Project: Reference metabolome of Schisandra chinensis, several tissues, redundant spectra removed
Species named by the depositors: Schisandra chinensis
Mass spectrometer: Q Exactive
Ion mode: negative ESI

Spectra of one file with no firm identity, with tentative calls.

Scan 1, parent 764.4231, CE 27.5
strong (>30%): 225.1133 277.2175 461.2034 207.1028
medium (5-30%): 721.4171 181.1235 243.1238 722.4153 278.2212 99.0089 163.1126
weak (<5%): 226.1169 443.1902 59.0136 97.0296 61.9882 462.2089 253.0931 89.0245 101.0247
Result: Mass differences fit HNCO to 721.4171. Low-mass fragments fit 163.1126 C11H15O-, 99.0089 C4H3O3-.

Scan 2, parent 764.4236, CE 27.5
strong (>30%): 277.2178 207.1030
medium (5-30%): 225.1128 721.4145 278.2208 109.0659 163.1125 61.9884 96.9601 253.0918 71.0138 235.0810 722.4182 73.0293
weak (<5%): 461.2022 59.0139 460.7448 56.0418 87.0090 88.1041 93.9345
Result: Low-mass fragments fit 109.0659 C7H9O-, 73.0293 C3H5O2-, 71.0138 C3H3O2-.

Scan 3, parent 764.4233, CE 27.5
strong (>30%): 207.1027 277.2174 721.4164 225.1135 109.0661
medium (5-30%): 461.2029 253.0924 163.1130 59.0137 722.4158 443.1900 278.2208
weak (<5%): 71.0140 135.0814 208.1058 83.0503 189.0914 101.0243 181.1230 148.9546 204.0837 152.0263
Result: Low-mass fragments fit 163.1130 C11H15O-, 109.0661 C7H9O-, 59.0137 C2H3O2-.

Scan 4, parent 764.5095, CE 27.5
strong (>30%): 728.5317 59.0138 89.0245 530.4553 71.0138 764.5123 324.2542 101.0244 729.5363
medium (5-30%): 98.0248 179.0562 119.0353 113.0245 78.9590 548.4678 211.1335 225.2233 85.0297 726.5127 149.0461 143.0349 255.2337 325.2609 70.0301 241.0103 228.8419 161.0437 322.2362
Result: Low-mass fragments fit 149.0461 C5H9O5-, 119.0353 C4H7O4-, 113.0245 C5H5O3-, 101.0244 C4H5O3-, 98.0248 C4H4NO2-, 89.0245 C3H5O3-, 85.0297 C4H5O2-, 71.0138 C3H3O2-, 70.0301 C3H4NO-, 59.0138 C2H3O2-. Possible markers: 113.0245 (hexuronic acid or hexose fragment), 89.0245 (lactate).

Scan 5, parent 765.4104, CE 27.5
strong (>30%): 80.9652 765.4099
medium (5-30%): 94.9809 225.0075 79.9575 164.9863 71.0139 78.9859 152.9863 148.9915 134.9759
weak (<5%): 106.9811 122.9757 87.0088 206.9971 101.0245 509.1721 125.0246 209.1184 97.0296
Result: Best ion formula, uncertain: C37H65O14S-. Confidence 0.50.
Peak assignments: 765.4099 precursor; 225.0075 C6H9O7S-; 164.9863 C4H5O5S-; 152.9863 C3H5O5S-; 148.9915 C4H5O4S-; 134.9759 C3H3O4S-; 106.9811 C2H3O3S-; 94.9809 CH3O3S-; 80.9652 HO3S-; 78.9859 CH3O2S-; 71.0139 C3H3O2-

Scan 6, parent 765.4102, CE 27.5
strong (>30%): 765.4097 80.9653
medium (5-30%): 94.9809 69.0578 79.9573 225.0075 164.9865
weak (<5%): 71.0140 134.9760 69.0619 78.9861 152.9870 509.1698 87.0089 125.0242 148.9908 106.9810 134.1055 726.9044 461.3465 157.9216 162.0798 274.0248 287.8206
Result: Best ion formula, uncertain: C37H65O14S-. Confidence 0.50.
Peak assignments: 765.4097 precursor; 509.1698 C21H33O12S-; 225.0075 C6H9O7S-; 164.9865 C4H5O5S-; 152.9870 C3H5O5S-; 134.9760 C3H3O4S-; 94.9809 CH3O3S-; 80.9653 HO3S-; 78.9861 CH3O2S-; 71.0140 C3H3O2-

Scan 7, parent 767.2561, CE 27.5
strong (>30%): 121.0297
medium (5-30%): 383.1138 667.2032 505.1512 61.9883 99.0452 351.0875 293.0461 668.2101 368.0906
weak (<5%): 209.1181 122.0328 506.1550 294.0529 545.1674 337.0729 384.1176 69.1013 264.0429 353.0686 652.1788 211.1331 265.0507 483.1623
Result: Best ion formula, uncertain: C39H43O16-. Confidence 0.66.
Peak assignments: 667.2032 C34H35O14-; 505.1512 C28H25O9-; 383.1138 C21H19O7-; 351.0875 C20H15O6-; 293.0461 C17H9O5-; 209.1181 C12H17O3-; 121.0297 C7H5O2-; 99.0452 C5H7O2-

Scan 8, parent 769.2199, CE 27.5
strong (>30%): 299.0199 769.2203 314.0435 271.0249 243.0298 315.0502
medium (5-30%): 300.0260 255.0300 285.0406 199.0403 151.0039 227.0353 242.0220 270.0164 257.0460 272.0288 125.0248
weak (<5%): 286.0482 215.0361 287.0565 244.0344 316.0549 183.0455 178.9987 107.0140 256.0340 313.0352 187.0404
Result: [M-H]- of C34H42O20; a weak lead is COc1cc(-c2oc3cc(O)cc(O)c3c(=O)c2OC2OC(COC3OC(C)C(O)C(O)C3O)C(OC3OC(C)C(O)C(O)C3O)C(O)C2O)ccc1O or something close to it. Confidence 0.52.
Peak assignments: 769.2203 precursor; 314.0435 C16H10O7-•; 285.0406 C15H9O6-; 257.0460 C14H9O5-; 243.0298 C13H7O5-; 227.0353 C13H7O4-; 215.0361 C12H7O4-; 199.0403 C12H7O3-; 125.0248 C6H5O3-
Possible structures for C34H42O20 [M-H]- (probability): 30% Typhaneoside, COc1cc(-c2oc3cc(O)cc(O)c3c(=O)c2OC2OC(COC3OC(C)C(O)C(O)C3O)C(O)C(O)C2OC2OC(C)C(O)C(O)C2O)ccc1O; 8% COc1cc(-c2oc3cc(O)cc(O)c3c(=O)c2OC2OC(COC3OC(C)C(O)C(O)C3OC3OC(C)C(O)C(O)C3O)C(O)C(O)C2O)ccc1O; 8% COc1cc(-c2c(OC3OC(COC4OC(C)C(O)C(O)C4O)C(O)C(O)C3OC3OC(C)C(O)C(O)C3O)oc3c(O)cc(O)cc3c2=O)ccc1O; 6% COc1cc(-c2oc3cc(O)cc(O)c3c(=O)c2OC2OC(COC3OC(C)C(O)C(O)C3O)C(OC3OC(C)C(O)C(O)C3O)C(O)C2O)ccc1O; 6% COc1cc(-c2oc3cc(O)cc(O)c3c(=O)c2OC2(C3OC(C)C(O)C(O)C3O)OC(COC3OC(C)C(O)C(O)C3O)C(O)C(O)C2O)ccc1O; 42% not listed
